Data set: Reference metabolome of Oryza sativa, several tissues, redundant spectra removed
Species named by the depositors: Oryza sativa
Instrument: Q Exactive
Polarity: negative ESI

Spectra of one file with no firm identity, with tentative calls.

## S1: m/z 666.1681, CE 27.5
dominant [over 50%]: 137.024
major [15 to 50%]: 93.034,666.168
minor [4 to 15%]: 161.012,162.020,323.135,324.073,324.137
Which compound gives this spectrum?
Tentative formulas, best first: C29H32NO17- (score 0.78, explains 100%). The first would be C29H33NO17 as [M-H]-. If C29H32NO17-: peaks explained: 324.073 C14H14NO8-, 323.135 C13H23O9-, 137.024 C7H5O3-, 93.034 C6H5O-.

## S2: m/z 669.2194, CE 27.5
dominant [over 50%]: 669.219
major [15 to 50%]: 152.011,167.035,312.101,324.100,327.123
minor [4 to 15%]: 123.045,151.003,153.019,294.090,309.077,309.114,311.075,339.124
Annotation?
Likely formula C34H38O14 ([M-H]-, ion C34H37O14-). Estimated probability 0.76.
Peaks:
  669.219 C34H37O14- (precursor)
  339.124 C20H19O5-
  327.123 C19H19O5-
  324.100 C19H16O5-•
  312.101 C18H16O5-•
  309.114 C19H17O4-
  309.077 C18H13O5-
  294.090 C18H14O4-•
  167.035 C8H7O4-
  153.019 C7H5O4-
  152.011 C7H4O4-•
  123.045 C7H7O2-

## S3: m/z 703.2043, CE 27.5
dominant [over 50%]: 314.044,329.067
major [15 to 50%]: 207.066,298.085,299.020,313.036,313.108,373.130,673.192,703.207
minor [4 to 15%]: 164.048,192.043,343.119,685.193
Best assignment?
Precursor loses H2O to 685.193. Tentative formulas, best first: C37H35O14- (score 0.60, explains 100%); C25H39N2O21- (score 0.24, explains 97%). The first would be C37H36O14 as [M-H]-. If C37H35O14-: assigned ions: 685.193 C37H33O13-, 673.192 C36H33O13-, 373.130 C20H21O7-, 343.119 C19H19O6-, 329.067 C17H13O7-, 313.108 C18H17O5-, 313.036 C16H9O7-, 207.066 C11H11O4-.
